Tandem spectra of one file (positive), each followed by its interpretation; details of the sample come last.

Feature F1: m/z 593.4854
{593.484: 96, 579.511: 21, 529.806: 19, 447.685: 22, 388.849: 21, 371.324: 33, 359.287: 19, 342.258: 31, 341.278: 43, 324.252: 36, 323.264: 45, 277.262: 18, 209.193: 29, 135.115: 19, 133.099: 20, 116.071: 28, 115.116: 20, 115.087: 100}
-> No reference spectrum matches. No confident formula. Retention 11.8 min.

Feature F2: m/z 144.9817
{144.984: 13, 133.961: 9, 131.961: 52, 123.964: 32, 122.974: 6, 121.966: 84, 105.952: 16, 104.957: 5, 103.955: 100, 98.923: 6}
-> Likely inorganic or metal-containing ion. Retention 11.2 min.

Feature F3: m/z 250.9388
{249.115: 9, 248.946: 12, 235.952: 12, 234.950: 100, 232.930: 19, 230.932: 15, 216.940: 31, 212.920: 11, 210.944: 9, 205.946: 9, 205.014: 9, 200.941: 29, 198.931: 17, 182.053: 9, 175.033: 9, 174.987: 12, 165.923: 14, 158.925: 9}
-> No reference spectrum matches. No confident formula. Losses from the precursor: H2O to 232.930, HF to 230.932. Retention 3.4 min.

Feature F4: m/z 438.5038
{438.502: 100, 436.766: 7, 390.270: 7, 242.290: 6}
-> Ion formula probably C30H64N+. Retention 10.6 min.

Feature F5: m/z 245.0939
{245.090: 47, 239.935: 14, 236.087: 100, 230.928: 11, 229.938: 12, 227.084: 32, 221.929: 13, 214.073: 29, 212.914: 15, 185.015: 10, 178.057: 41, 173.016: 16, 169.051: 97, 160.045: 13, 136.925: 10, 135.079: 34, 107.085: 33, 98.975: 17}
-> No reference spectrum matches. No confident formula. Losses from the precursor: H2O to 227.084. Retention 5.5 min.

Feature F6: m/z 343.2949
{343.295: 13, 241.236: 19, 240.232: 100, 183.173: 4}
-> Ion formula probably C19H39N2O3+. Likely class: Carboxylic acids and derivatives. This scan alone may not settle the call. Retention 4.8 min.
Peak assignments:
- 240.232 C15H30NO+ (loss of C4H9NO2)
- 343.295 C19H39N2O3+ precursor

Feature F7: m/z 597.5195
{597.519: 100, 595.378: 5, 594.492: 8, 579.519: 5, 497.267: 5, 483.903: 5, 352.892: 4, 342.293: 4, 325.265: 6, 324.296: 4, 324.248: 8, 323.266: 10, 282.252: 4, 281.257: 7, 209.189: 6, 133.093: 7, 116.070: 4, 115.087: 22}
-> Composition C35H69N2O5+; not identified further. This scan alone may not settle the call. Retention 12.0 min.

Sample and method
Mass spectrometer: maXis
Sample metadata: method: C18 reversed-phase UPLC, maXis Q-TOF, positive ESI; clinical group: chronic periodontitis; time: month 3 (visit 3)
Dataset: Periodontitis
